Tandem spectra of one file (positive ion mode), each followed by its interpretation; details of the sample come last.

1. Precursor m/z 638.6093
S (20-100%):
283.2626 [C18H35O2+] / 311.2939 [C20H39O2+] / 312.2972 / 284.2660
M (5-20%):
638.6053 [C40H80NO4+ (precursor)]
W (0-5%):
115.0860
Best ion formula, uncertain: C40H80NO4+. Estimated probability 0.85. Elutes at 12.6 min.

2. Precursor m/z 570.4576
S (20-100%):
89.0591 [C4H9O2+] / 133.0853 [C6H13O3+] / 177.1115 [C8H17O4+]
M (5-20%):
71.0851 [C5H11+] / 85.1005 [C6H13+] / 280.2607 / 284.2949 / 107.0695 [C4H11O3+] / 57.0698 [C4H9+] / 552.5250
Tentatively CCCCCCCCCCCCCOCCOCCOCCOCCOCCOCCOCCOCCO or a related isomer (C29H60O9, [M+NH4]+). Class: Organooxygen compounds. Estimated probability 0.52. Elutes at 11.5 min.
Possible structures for C29H60O9 [M+NH4]+ (probability): CCCCCCCCCCCCCOCCOCCOCCOCCOCCOCCOCCOCCO: 26%; CC(C)CCCCCCCCCCOCCOCCOCCOCCOCCOCCOCCOCCO: 10%; not listed: 64%

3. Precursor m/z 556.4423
S (20-100%):
89.0591 [C4H9O2+] / 133.0853 [C6H13O3+] / 177.1114 [C8H17O4+]
M (5-20%):
71.0850 [C5H11+] / 85.1006 [C6H13+] / 57.0695 [C4H9+] / 107.0695 [C4H11O3+] / 117.0903 [C6H13O2+]
W (0-5%):
73.0642 [C4H9O+] / 87.0435 [C4H7O2+]
Tentatively Octaethylene glycol monododecyl ether, CCCCCCCCCCCCOCCOCCOCCOCCOCCOCCOCCOCCO or a related isomer (C28H58O9, [M+NH4]+). Class: Organooxygen compounds. Estimated probability 0.57. Elutes at 10.8 min.
Possible structures for C28H58O9 [M+NH4]+ (probability): Octaethylene glycol monododecyl ether, CCCCCCCCCCCCOCCOCCOCCOCCOCCOCCOCCOCCO: 57%; not listed: 43%

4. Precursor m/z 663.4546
S (20-100%):
663.4470 [C42H64O4P+ (precursor)] / 495.2634 [C30H40O4P+]
M (5-20%):
551.3266 [C34H48O4P+] / 538.7397 / 439.2015 [C26H32O4P+]
W (0-5%):
206.1587 / 370.3699 / 83.0858 [C6H11+] / 572.2908 / 156.0946
Tentatively Tris(2,4-di-tert-butylphenyl)phosphate, CC(C)(C)c1ccc(OP(=O)(Oc2ccc(C(C)(C)C)cc2C(C)(C)C)Oc2ccc(C(C)(C)C)cc2C(C)(C)C)c(C(C)(C)C)c1 or a related isomer (C42H63O4P, [M+H]+). Estimated probability 0.58. Elutes at 11.1 min.
Possible structures for C42H63O4P [M+H]+ (probability): Tris(2,4-di-tert-butylphenyl)phosphate, CC(C)(C)c1ccc(OP(=O)(Oc2ccc(C(C)(C)C)cc2C(C)(C)C)Oc2ccc(C(C)(C)C)cc2C(C)(C)C)c(C(C)(C)C)c1: 36%; not listed: 64%

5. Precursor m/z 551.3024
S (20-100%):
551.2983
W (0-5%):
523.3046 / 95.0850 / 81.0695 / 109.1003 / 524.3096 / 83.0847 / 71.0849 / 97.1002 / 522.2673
Losses from the precursor: CO to 523.3046. Fragments with one fitting formula: 109.1003 C8H13+, 95.0850 C7H11+, 81.0695 C6H9+, 71.0849 C5H11+. Tentative formulas, best first: C34H39N4O3+ (58% of fragment height); C33H43O7+ (58% of fragment height). Elutes at 11.4 min.

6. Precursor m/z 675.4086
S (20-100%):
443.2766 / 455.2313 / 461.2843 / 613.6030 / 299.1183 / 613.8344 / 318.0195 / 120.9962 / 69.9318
Best ion formula, uncertain: C36H60NaO10+. This scan alone may not settle the call. Elutes at 11.1 min.

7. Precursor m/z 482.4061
S (20-100%):
89.0592 / 133.0854 / 177.1115 / 283.1741 [C12H27O7+]
M (5-20%):
85.1006 [C6H13+] / 71.0850 [C5H11+] / 107.0699 [C4H11O3+] / 57.0694 [C4H9+] / 239.1481 [C10H23O6+] / 195.1222 [C8H19O5+]
Ion C25H56NO7+, likely [M+NH4]+ of C25H52O7; structure open. Class: Organooxygen compounds. Estimated probability 0.86. Elutes at 11.4 min.
Possible structures for C25H52O7 [M+NH4]+ (probability): CCCCCCCCCCCCCOCCOCCOCCOCCOCCOCCO: 27%; CCCCCCCCCCCC(C)OCCOCCOCCOCCOCCOCCO (in silico): 8%; not listed: 65%

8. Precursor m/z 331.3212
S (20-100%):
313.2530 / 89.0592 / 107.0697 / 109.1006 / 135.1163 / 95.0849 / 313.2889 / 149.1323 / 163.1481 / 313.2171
Best ion formula, uncertain: C20H43O3+. This scan alone may not settle the call. Elutes at 11.2 min.

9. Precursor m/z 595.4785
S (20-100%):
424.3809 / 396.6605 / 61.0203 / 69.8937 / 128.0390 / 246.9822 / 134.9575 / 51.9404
Best ion formula, uncertain: C32H67O9+. This scan alone may not settle the call. Elutes at 10.9 min.

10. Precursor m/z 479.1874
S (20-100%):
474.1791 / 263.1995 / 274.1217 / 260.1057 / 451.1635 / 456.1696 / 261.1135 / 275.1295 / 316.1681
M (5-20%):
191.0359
No confident match or formula. Elutes at 11.0 min.

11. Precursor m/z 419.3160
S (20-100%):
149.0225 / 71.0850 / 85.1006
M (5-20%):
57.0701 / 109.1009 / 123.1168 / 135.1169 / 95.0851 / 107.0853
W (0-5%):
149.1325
Tentative formulas, best first: C26H43O4+ (72% of fragment height). Under C26H43O4+: fragment formulas: 149.1325 C11H17+, 149.0225 C8H5O3+, 135.1169 C10H15+, 123.1168 C9H15+, 109.1009 C8H13+, 107.0853 C8H11+, 95.0851 C7H11+, 85.1006 C6H13+, 71.0850 C5H11+, 57.0701 C4H9+. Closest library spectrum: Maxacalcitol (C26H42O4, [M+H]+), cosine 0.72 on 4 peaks; too weak to name it. Elutes at 11.6 min.

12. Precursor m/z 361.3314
S (20-100%):
329.2452 / 89.0591 / 95.0850 [C7H11+] / 109.1006 [C8H13+] / 343.2967 / 343.2596 / 123.1164 [C9H15+] / 121.1007 [C9H13+] / 135.1163 [C10H15+] / 149.1320 [C11H17+]
Ion C21H45O4+, likely [M+H]+ of C21H44O4; structure open. This scan alone may not settle the call. Estimated probability 0.85. Elutes at 11.0 min.
Possible structures for C21H44O4 [M+H]+ (probability): 2-[2-(2-pentadecoxyethoxy)ethoxy]ethanol, CCCCCCCCCCCCCCCOCCOCCOCCO: 31%; 1-[2-[2-(2-pentoxyethoxy)ethoxy]ethoxy]decane, CCCCCCCCCCOCCOCCOCCOCCCCC: 3%; 1-[2-[2-(2-heptoxyethoxy)ethoxy]ethoxy]octane, CCCCCCCCOCCOCCOCCOCCCCCCC: 3%; not listed: 63%

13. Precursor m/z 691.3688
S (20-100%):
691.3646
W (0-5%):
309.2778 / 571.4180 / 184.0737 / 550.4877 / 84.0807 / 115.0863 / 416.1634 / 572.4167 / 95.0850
Fragments with one fitting formula: 115.0863 C5H11N2O+, 95.0850 C7H11+, 84.0807 C5H10N+. Possible markers: 84.0807 (lysine or pipecolate immonium). Elutes at 11.8 min.

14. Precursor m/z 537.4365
S (20-100%):
71.0850 [C5H11+] / 95.0849 [C7H11+] / 109.1005 [C8H13+] / 117.0903 [C6H13O2+] / 81.0693 [C6H9+] / 57.0701 [C4H9+] / 59.0493 [C3H7O+] / 97.1009 [C7H13+] / 85.1011 [C6H13+] / 83.0855 [C6H11+]
Ion C29H61O8+, likely [M+H]+ of C29H60O8; structure open. Class: Organooxygen compounds. This scan alone may not settle the call. Estimated probability 0.78. Elutes at 10.8 min.
Possible structures for C29H60O8 [M+H]+ (probability): CCCCCCCCOCC(C)OCC(C)OCC(C)OCC(C)OCC(C)OCC(C)OCC(C)O (in silico): 10%; not listed: 90%

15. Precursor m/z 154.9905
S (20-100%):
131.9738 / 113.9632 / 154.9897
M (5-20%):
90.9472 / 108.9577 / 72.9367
Likely inorganic or metal-containing ion. Estimated probability 0.80. Elutes at 14.0 min.

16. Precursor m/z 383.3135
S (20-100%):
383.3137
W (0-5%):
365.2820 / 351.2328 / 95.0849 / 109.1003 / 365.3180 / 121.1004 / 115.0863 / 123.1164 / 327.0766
Best ion formula, uncertain: C21H44NaO4+. May be an in-source fragment. Elutes at 11.0 min.

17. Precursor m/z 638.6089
S (20-100%):
311.2934 [C20H39O2+] / 283.2622 [C18H35O2+]
M (5-20%):
312.2968 / 284.2656 / 638.6055 [C40H80NO4+ (precursor)]
Best ion formula, uncertain: C40H80NO4+. Estimated probability 0.85. Elutes at 13.8 min.

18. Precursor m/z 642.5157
S (20-100%):
89.0591 [C4H9O2+] / 133.0853 [C6H13O3+] / 177.1117 [C8H17O4+]
M (5-20%):
85.1006 [C6H13+] / 71.0850 [C5H11+] / 117.0909 [C6H13O2+] / 107.0702 [C4H11O3+] / 57.0701 [C4H9+] / 97.1012 [C7H13+] / 87.0439 [C4H7O2+]
Tentatively CCCCCCCCCCCCCCCOCCOCCOCCOCCOCCOCCOCCOCCOCCO or a related isomer (C33H68O10, [M+NH4]+). Class: Organooxygen compounds. Estimated probability 0.56. Elutes at 10.9 min.
Possible structures for C33H68O10 [M+NH4]+ (probability): CCCCCCCCCCCCCCCOCCOCCOCCOCCOCCOCCOCCOCCOCCO: 56%; not listed: 44%

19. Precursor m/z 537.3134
S (20-100%):
467.2328 [C28H36O4P+ loss of C5H10] / 397.1549 [C23H26O4P+] / 537.3101 [C33H46O4P+ (precursor)] / 327.0770 [C18H16O4P+]
M (5-20%):
468.2360 / 398.1583 / 71.0851 [C5H11+]
W (0-5%):
328.0804
Tentatively tris[4-(2-methylbutan-2-yl)phenyl] phosphate, CCC(C)(C)c1ccc(OP(=O)(Oc2ccc(C(C)(C)CC)cc2)Oc2ccc(C(C)(C)CC)cc2)cc1 or a related isomer (C33H45O4P, [M+H]+). Estimated probability 0.50. Elutes at 11.7 min.
Possible structures for C33H45O4P [M+H]+ (probability): tris[4-(2-methylbutan-2-yl)phenyl] phosphate, CCC(C)(C)c1ccc(OP(=O)(Oc2ccc(C(C)(C)CC)cc2)Oc2ccc(C(C)(C)CC)cc2)cc1: 42%; tris[2-(2-methylbutan-2-yl)phenyl] phosphate, CCC(C)(C)c1ccccc1OP(=O)(Oc1ccccc1C(C)(C)CC)Oc1ccccc1C(C)(C)CC: 10%; not listed: 48%

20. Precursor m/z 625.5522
S (20-100%):
115.0861 [C5H11N2O+] / 383.3257 [C22H43N2O3+] / 365.3152 [C22H41N2O2+] / 366.2981 [C22H40NO3+]
M (5-20%):
70.0647 [C4H8N+] / 351.2996 [C21H39N2O2+] / 401.3360 [C22H45N2O4+] / 130.0857 [C6H12NO2+] / 347.3049 / 357.3097 [C20H41N2O3+]
Ion C37H73N2O5+, likely [M+H]+ of C37H72N2O5; structure open. Class: Carboxylic acids and derivatives. Estimated probability 0.98. Elutes at 11.0 min.
Possible structures for C37H72N2O5 [M+H]+ (probability): Ornithine-containing lipid, CC(C)CCCCCCCCCCCC(=O)OC(CCCCCCCCCCCC(C)C)CC(=O)NC(CCCN)C(=O)O: 14%; CCCCCCCCCCCCCCCC(=O)OC(CCCCCCCC)CCCCCCC(=O)NC(CCCN)C(=O)O: 4%; not listed: 82%

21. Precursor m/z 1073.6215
S (20-100%):
467.2327 [C28H36O4P+] / 537.3101 / 397.1550 [C23H26O4P+]
M (5-20%):
327.0787 / 1073.6158 [C66H91O8P2+ (precursor)] / 385.1781 [C26H25O3+] / 180.1020 / 958.2192 / 278.0832 / 199.0587 [C9H11O5+]
Best ion formula, uncertain: C66H91O8P2+. This ion alone may not settle the call. Estimated probability 0.61. Elutes at 11.7 min.

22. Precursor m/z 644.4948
S (20-100%):
89.0591 [C4H9O2+] / 133.0852 [C6H13O3+] / 177.1113 [C8H17O4+]
M (5-20%):
71.0850 [C5H11+] / 85.1006 [C6H13+] / 57.0694 [C4H9+] / 117.0903 [C6H13O2+] / 107.0695 [C4H11O3+] / 87.0435 [C4H7O2+] / 73.0642 [C4H9O+]
Tentatively CCCCCCCCCCCCOCCOCCOCCOCCOCCOCCOCCOCCOCCOCCO or a related isomer (C32H66O11, [M+NH4]+). Class: Organooxygen compounds. Estimated probability 0.53. Elutes at 10.8 min.
Possible structures for C32H66O11 [M+NH4]+ (probability): CCCCCCCCCCCCOCCOCCOCCOCCOCCOCCOCCOCCOCCOCCO: 53%; not listed: 47%

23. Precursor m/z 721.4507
S (20-100%):
721.4481 [C38H66NaO11+ (precursor)]
M (5-20%):
689.4191 [C37H62NaO10+ loss of CH4O]
W (0-5%):
184.0729 [C9H12O4+•] / 633.3870 / 690.4213 / 489.3131 / 703.4197 / 250.8654 / 538.7773 / 123.1163 [C9H15+]
Best ion formula, uncertain: C38H66NaO11+. This scan alone may not settle the call. Estimated probability 0.86. Elutes at 11.2 min.

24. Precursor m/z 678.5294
S (20-100%):
678.5256 [C38H73NNaO7+ (precursor)] / 392.2758 [C21H39NNaO4+]
M (5-20%):
393.2790
W (0-5%):
660.5135 / 374.2626
Ion C38H73NNaO7+, likely [M+Na]+ of C38H73NO7; structure open. Estimated probability 0.77. Elutes at 13.5 min.

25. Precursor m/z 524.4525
S (20-100%):
89.0591 / 133.0853 / 177.1117
M (5-20%):
71.0850 [C5H11+] / 85.1005 [C6H13+] / 97.1004 [C7H13+] / 57.0695 [C4H9+] / 283.1743 [C12H27O7+] / 111.1165 [C8H15+] / 95.0851 [C7H11+]
Tentatively CCCCCCCCCCCCCCCCOCCOCCOCCOCCOCCOCCO or a related isomer (C28H58O7, [M+NH4]+). Class: Organooxygen compounds. Estimated probability 0.64. Elutes at 11.2 min.
Possible structures for C28H58O7 [M+NH4]+ (probability): CCCCCCCCCCCCCCCCOCCOCCOCCOCCOCCOCCO: 64%; not listed: 36%

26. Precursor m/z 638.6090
S (20-100%):
283.2623 [C18H35O2+] / 311.2935 [C20H39O2+] / 312.2968 / 284.2656
Best ion formula, uncertain: C40H80NO4+. Estimated probability 0.85. Elutes at 13.4 min.

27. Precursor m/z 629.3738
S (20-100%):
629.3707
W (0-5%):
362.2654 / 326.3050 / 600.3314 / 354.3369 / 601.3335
Composition C38H55NaO4P+; not identified further. This ion alone may not settle the call. Elutes at 13.1 min.

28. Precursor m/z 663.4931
S (20-100%):
663.4896 [C36H68N2NaO7+ (precursor)] / 421.2663 [C21H38N2NaO5+] / 576.4583
M (5-20%):
577.4611 / 128.0313 [C3H7NNaO3+] / 422.2692 / 309.2779 [C20H37O2+] / 645.4789 [C36H66N2NaO6+ loss of H2O] / 311.2931 [C20H39O2+]
W (0-5%):
334.2336 [C18H33NNaO3+]
Ion C36H68N2NaO7+, likely [M+Na]+ of C36H68N2O7; structure open. Class: Carboxylic acids and derivatives. Estimated probability 0.96. Elutes at 12.4 min.
Possible structures for C36H68N2O7 [M+Na]+ (probability): CC(C)CCCCCCCCCCCC(=O)OC(CCCCCCCCCCC(C)C)CC(=O)NCC(=O)NC(CO)C(=O)O: 15%; CC(C)CCCCCCCCCCCC(CC(=O)NCC(=O)NC(CO)C(=O)O)OC(=O)CCCCCCCCCCC(C)C (in silico): 6%; Topostin D (D640), CCCCCCCCCCCCCC(CC(=O)NCC(=O)NC(CO)C(=O)O)OC(=O)CCCCCCCCCCCC(C)C: 5%; NAGlySer 15:0/16:0, CCCCCCCCCCCCCCC(=O)OC(CCCCCCCC)CCCCCCC(=O)NCC(=O)NC(CO)C(=O)O: 5%; CCCCCCCCCCCCCC(=O)OC(CCCCCCCC)CCCCCCCC(=O)NCC(=O)NC(CO)C(=O)O: 4%; not listed: 65%

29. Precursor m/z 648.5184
S (20-100%):
648.5151 [C37H71NNaO6+ (precursor)] / 362.2655 [C20H37NNaO3+] / 363.2688
Best ion formula, uncertain: C37H71NNaO6+. Estimated probability 0.52. Elutes at 13.9 min.

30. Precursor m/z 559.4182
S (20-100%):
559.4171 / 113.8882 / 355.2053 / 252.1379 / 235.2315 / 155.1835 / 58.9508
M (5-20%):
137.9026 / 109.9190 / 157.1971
Composition C29H60NaO8+; not identified further. This ion alone may not settle the call. Some main peaks are unassigned, so the spectrum may be mixed. Elutes at 10.8 min.

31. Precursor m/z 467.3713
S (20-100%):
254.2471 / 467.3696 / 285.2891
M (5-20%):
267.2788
No confident match or formula. Elutes at 11.9 min.

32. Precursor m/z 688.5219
S (20-100%):
89.0592 [C4H9O2+] / 133.0854 [C6H13O3+]
M (5-20%):
71.0849 [C5H11+] / 177.1106 [C8H17O4+] / 87.0430 [C4H7O2+] / 85.1004 [C6H13+] / 117.0898 [C6H13O2+] / 547.4621 / 57.0695 [C4H9+] / 111.1164 [C8H15+]
Tentatively CCCCCCCCCCCCOCCOCCOCCOCCOCCOCCOCCOCCOCCOCCOCCO or a related isomer (C34H70O12, [M+NH4]+). Class: Organooxygen compounds. Estimated probability 0.54. Elutes at 10.9 min.
Possible structures for C34H70O12 [M+NH4]+ (probability): CCCCCCCCCCCCOCCOCCOCCOCCOCCOCCOCCOCCOCCOCCOCCO: 54%; not listed: 46%

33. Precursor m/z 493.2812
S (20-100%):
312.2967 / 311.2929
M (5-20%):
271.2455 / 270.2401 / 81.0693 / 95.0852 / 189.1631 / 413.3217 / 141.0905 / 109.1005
Composition C22H46NaO8S+; not identified further. This scan alone may not settle the call. Elutes at 11.6 min.

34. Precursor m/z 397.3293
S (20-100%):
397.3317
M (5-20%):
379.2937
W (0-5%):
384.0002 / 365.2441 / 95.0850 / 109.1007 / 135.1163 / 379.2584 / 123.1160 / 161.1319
Fragments with one fitting formula: 161.1319 C12H17+, 135.1163 C10H15+, 123.1160 C9H15+, 109.1007 C8H13+, 95.0850 C7H11+. Elutes at 11.2 min.

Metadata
Source given for the study: environmental samples
Mass spectrometer: LTQ Orbitrap Elite
Preparation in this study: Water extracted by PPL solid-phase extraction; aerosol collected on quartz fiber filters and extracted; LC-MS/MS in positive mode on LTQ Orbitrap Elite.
This injection: material: seawater or river water; latitude and longitude as deposited: 32.55 N, 117.08 W; extract: PPL solid-phase extraction; setting: river water (Tijuana River); method: LC-MS/MS positive mode, LTQ Orbitrap Elite; site: Tijuana River
Study: IB2020 Ocean-Air transport Non-targted MS/MS pos mode (partial)
Repository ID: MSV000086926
